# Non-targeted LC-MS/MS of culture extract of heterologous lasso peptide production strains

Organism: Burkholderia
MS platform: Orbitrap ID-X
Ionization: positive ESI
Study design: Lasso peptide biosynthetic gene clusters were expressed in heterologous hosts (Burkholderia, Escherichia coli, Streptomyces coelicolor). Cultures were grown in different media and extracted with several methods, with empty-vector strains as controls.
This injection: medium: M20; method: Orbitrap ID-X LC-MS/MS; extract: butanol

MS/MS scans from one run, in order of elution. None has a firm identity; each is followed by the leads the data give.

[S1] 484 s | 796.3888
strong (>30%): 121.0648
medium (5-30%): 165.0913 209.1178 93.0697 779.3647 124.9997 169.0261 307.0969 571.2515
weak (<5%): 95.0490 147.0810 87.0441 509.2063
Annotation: Fragments with one fitting formula: 121.0648 C8H9O+, 93.0697 C7H9+. No formula scored well. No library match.

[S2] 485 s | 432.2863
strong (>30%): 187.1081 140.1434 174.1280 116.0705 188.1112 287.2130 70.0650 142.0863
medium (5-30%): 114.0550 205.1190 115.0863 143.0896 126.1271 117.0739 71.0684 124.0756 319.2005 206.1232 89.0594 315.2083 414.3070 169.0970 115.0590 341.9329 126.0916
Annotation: Tentative composition C24H38N3O4+. Estimated probability 0.58.
Fragment ions: 319.2005: C18H27N2O3+ | 287.2130: C18H27N2O+ | 205.1190: C8H17N2O4+ | 187.1081: C8H15N2O3+ | 174.1280: C12H16N+ | 169.0970: C8H13N2O2+ | 142.0863: C7H12NO2+ | 140.1434: C9H18N+ | 126.1271: C8H16N+ | 126.0916: C7H12NO+ | 124.0756: C7H10NO+ | 116.0705: C5H10NO2+ | 115.0863: C5H11N2O+ | 114.0550: C5H8NO2+ | 70.0650: C4H8N+

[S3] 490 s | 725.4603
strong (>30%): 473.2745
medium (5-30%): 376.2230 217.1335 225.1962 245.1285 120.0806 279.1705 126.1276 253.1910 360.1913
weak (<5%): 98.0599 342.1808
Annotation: Fragments with one fitting formula: 126.1276 C8H16N+, 120.0806 C8H10N+. No formula scored well. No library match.

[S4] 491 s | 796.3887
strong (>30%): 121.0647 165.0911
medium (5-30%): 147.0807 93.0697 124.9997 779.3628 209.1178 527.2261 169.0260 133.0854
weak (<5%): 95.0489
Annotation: Precursor loses NH3 to 779.3628. Fragments with one fitting formula: 121.0647 C8H9O+, 93.0697 C7H9+. No formula scored well. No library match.

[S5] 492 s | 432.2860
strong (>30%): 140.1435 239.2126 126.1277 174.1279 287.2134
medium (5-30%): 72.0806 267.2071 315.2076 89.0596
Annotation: Tentative composition C24H38N3O4+. Estimated probability 0.58.
Fragment ions: 315.2076: C19H27N2O2+ | 267.2071: C15H27N2O2+ | 239.2126: C14H27N2O+ | 174.1279: C12H16N+ | 140.1435: C9H18N+ | 126.1277: C8H16N+ | 72.0806: C4H10N+

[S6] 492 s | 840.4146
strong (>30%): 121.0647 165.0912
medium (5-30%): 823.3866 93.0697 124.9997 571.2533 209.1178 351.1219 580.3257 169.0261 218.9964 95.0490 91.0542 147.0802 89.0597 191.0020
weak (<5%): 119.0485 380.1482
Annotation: Precursor loses NH3 to 823.3866. Fragments with one fitting formula: 121.0647 C8H9O+, 95.0490 C6H7O+, 93.0697 C7H9+, 91.0542 C7H7+, 89.0597 C4H9O2+. No formula scored well. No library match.

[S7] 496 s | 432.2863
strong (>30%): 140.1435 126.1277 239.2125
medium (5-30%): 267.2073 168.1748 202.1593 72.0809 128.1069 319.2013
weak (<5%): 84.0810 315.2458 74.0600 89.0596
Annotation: C24H38N3O4+; most likely C24H37N3O4 as [M+H]+. No structure assigned. Likely class: Carboxylic acids and derivatives. Estimated probability 0.70.
Structure candidates for C24H37N3O4 [M+H]+, most likely first: CC(C)CC1NC(C(C)C)N(C(C(=O)NC(Cc2ccccc2)C(=O)O)C(C)C)C1=O (in silico) (11%) | something else (89%)
Fragment ions: 319.2013: C18H27N2O3+ | 267.2073: C15H27N2O2+ | 239.2125: C14H27N2O+ | 202.1593: C14H20N+ | 168.1748: C11H22N+ | 140.1435: C9H18N+ | 128.1069: C7H14NO+ | 126.1277: C8H16N+ | 84.0810: C5H10N+ | 74.0600: C3H8NO+ | 72.0809: C4H10N+

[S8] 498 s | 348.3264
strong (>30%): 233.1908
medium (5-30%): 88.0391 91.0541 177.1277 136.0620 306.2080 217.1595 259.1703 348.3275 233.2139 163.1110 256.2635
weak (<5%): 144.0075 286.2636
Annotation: Tentative composition C23H42NO+. Estimated probability 0.84.
Fragment ions: 348.3275: C23H42NO+ (precursor) | 256.2635: C16H34NO+ | 233.1908: C16H25O+ | 177.1277: C12H17O+ | 163.1110: C11H15O+ | 91.0541: C7H7+

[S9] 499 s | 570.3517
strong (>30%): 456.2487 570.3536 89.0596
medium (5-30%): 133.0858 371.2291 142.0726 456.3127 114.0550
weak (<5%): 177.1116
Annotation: Fragments with one fitting formula: 133.0858 C6H13O3+, 114.0550 C5H8NO2+, 89.0596 C4H9O2+. No formula scored well. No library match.

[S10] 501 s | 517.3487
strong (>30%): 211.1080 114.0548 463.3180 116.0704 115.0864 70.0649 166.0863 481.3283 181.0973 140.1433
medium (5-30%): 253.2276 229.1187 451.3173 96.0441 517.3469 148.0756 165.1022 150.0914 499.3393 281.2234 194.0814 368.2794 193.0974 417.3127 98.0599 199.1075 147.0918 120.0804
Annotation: C26H49N2O8+; most likely C26H48N2O8 as [M+H]+. No structure assigned. Estimated probability 0.82.
Fragment ions: 517.3469: C26H49N2O8+ (precursor) | 499.3393: C26H47N2O7+ | 481.3283: C26H45N2O6+ | 463.3180: C26H43N2O5+ | 451.3173: C25H43N2O5+ | 417.3127: C25H41N2O3+ | 368.2794: C21H38NO4+ | 281.2234: C16H29N2O2+ | 253.2276: C15H29N2O+ | 229.1187: C10H17N2O4+ | 211.1080: C10H15N2O3+ | 199.1075: C9H15N2O3+ | 194.0814: C10H12NO3+ | 193.0974: C10H13N2O2+ | 181.0973: C9H13N2O2+ | 166.0863: C9H12NO2+ | 165.1022: C9H13N2O+ | 150.0914: C9H12NO+ | 148.0756: C9H10NO+ | 147.0918: C9H11N2+ | 140.1433: C9H18N+ | 120.0804: C8H10N+ | 116.0704: C5H10NO2+ | 115.0864: C5H11N2O+ | 114.0548: C5H8NO2+ | 98.0599: C5H8NO+ | 96.0441: C5H6NO+ | 70.0649: C4H8N+

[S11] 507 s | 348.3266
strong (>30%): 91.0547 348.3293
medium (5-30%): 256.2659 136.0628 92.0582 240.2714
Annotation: C23H42NO+; most likely C23H42NO as [M]+. No structure assigned. Likely class: Benzene and substituted derivatives. Estimated probability 0.89.
Structure candidates for C23H42NO [M]+, most likely first: CCCCCCCCCCCCC(O)C[N+](C)(C)Cc1ccccc1 (in silico) (16%) | something else (84%)
Fragment ions: 348.3293: C23H42NO+ (precursor) | 91.0547: C7H7+

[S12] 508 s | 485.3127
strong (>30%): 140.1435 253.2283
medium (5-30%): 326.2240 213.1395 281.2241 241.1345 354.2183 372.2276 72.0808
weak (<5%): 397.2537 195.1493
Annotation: Tentative composition C27H41N4O4+. Likely class: Carboxylic acids and derivatives. Estimated probability 0.81.
Fragment ions: 372.2276: C21H30N3O3+ | 354.2183: C21H28N3O2+ | 253.2283: C15H29N2O+ | 241.1345: C15H17N2O+ | 213.1395: C14H17N2+ | 195.1493: C11H19N2O+ | 140.1435: C9H18N+ | 72.0808: C4H10N+

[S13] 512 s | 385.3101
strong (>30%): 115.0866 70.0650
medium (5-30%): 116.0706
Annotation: Fragments with one fitting formula: 116.0706 C5H10NO2+, 115.0866 C5H11N2O+, 70.0650 C4H8N+. No formula scored well. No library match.

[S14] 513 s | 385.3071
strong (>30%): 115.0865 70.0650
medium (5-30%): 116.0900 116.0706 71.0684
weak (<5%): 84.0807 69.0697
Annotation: C21H41N2O4+; most likely C21H40N2O4 as [M+H]+. No structure assigned. Likely class: Carboxylic acids and derivatives. Estimated probability 0.86.
Fragment ions: 116.0706: C5H10NO2+ | 115.0865: C5H11N2O+ | 84.0807: C5H10N+ | 70.0650: C4H8N+ | 69.0697: C5H9+

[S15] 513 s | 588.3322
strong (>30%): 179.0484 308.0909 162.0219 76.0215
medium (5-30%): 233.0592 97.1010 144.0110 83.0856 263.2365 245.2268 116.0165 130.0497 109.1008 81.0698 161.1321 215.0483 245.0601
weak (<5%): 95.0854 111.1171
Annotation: C28H50N3O8S+; most likely C28H49N3O8S as [M+H]+. No structure assigned. Likely class: Carboxylic acids and derivatives. Estimated probability 0.87.
Fragment ions: 263.2365: C18H31O+ | 245.2268: C18H29+ | 162.0219: C5H8NO3S+ | 161.1321: C12H17+ | 144.0110: C5H6NO2S+ | 130.0497: C5H8NO3+ | 116.0165: C4H6NOS+ | 111.1171: C8H15+ | 109.1008: C8H13+ | 97.1010: C7H13+ | 95.0854: C7H11+ | 83.0856: C6H11+ | 81.0698: C6H9+ | 76.0215: C2H6NS+

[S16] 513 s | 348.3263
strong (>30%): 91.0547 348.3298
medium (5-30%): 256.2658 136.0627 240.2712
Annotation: Tentative composition C23H42NO+. This scan alone may not settle the call. Estimated probability 0.84.
Fragment ions: 348.3298: C23H42NO+ (precursor) | 91.0547: C7H7+

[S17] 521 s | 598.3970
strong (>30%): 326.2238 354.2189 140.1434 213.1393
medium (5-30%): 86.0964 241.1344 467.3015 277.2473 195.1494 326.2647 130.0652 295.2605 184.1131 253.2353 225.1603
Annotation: Fragments with one fitting formula: 140.1434 C9H18N+, 130.0652 C9H8N+, 86.0964 C5H12N+. No formula scored well. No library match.

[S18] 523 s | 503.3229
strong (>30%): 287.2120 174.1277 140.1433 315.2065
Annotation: C27H43N4O5+; most likely C27H42N4O5 as [M+H]+. No structure assigned. Likely class: Carboxylic acids and derivatives. Estimated probability 0.80.
Fragment ions: 315.2065: C19H27N2O2+ | 287.2120: C18H27N2O+ | 174.1277: C12H16N+ | 140.1433: C9H18N+

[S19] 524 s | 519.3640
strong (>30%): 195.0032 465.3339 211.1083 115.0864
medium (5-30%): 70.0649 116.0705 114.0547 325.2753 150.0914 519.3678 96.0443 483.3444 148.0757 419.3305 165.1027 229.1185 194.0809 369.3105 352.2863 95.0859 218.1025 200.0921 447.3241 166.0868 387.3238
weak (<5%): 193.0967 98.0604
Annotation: C26H51N2O8+; most likely C26H50N2O8 as [M+H]+. No structure assigned. Estimated probability 0.85.
Fragment ions: 519.3678: C26H51N2O8+ (precursor) | 483.3444: C26H47N2O6+ | 465.3339: C26H45N2O5+ | 369.3105: C21H41N2O3+ | 325.2753: C23H35N+• | 229.1185: C10H17N2O4+ | 218.1025: C9H16NO5+ | 211.1083: C10H15N2O3+ | 200.0921: C9H14NO4+ | 194.0809: C10H12NO3+ | 193.0967: C10H13N2O2+ | 166.0868: C9H12NO2+ | 165.1027: C9H13N2O+ | 150.0914: C9H12NO+ | 148.0757: C9H10NO+ | 116.0705: C5H10NO2+ | 115.0864: C5H11N2O+ | 114.0547: C5H8NO2+ | 98.0604: C5H8NO+ | 96.0443: C5H6NO+ | 95.0859: C7H11+ | 70.0649: C4H8N+
